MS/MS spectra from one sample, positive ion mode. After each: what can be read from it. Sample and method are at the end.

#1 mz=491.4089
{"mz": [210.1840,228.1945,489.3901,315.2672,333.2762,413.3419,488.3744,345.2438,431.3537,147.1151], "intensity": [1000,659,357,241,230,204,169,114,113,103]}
Tentative composition C31H55O4+. A better scan would help confirm this. Some main peaks are unassigned, so the spectrum may be mixed. tR 382 s.

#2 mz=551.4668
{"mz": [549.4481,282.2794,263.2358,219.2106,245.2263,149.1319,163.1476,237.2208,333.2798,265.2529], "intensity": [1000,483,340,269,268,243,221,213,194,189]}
Tentative composition C34H63O5+. Estimated probability 0.80. tR 391 s.

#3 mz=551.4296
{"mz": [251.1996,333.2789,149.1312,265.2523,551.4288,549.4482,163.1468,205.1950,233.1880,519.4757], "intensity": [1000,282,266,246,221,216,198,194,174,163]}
Tentative composition C33H59O6+. Estimated probability 0.57. tR 388 s.

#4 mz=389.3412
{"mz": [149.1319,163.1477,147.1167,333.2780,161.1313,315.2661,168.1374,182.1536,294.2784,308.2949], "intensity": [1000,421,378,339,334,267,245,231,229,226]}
Tentative composition C26H45O2+. tR 381 s.

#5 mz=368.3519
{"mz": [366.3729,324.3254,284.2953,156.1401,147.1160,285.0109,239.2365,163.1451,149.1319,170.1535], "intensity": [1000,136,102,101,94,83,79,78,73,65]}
Tentative composition C23H46NO2+. Some main peaks are unassigned, so the spectrum may be mixed. tR 381 s.

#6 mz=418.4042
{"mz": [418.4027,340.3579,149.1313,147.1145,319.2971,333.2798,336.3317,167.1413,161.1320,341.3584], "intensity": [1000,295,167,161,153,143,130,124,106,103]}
Tentative composition C28H52NO+. tR 384 s.

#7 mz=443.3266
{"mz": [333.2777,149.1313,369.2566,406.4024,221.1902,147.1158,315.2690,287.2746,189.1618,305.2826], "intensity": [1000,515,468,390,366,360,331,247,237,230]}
No formula scored well. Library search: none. tR 381 s.

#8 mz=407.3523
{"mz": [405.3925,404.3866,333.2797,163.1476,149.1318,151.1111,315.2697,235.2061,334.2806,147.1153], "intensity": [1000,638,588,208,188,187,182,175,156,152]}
Tentative composition C26H47O3+. Some main peaks are unassigned, so the spectrum may be mixed. tR 393 s.

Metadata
Instrument: maXis
Sample: run type: standard; material: synthetic acyl ester mixture with fatty acid C22:2; method: LC-MS/MS, maXis Q-ToF, positive mode
Title: Synthetic mixtures of acyl esters
Repository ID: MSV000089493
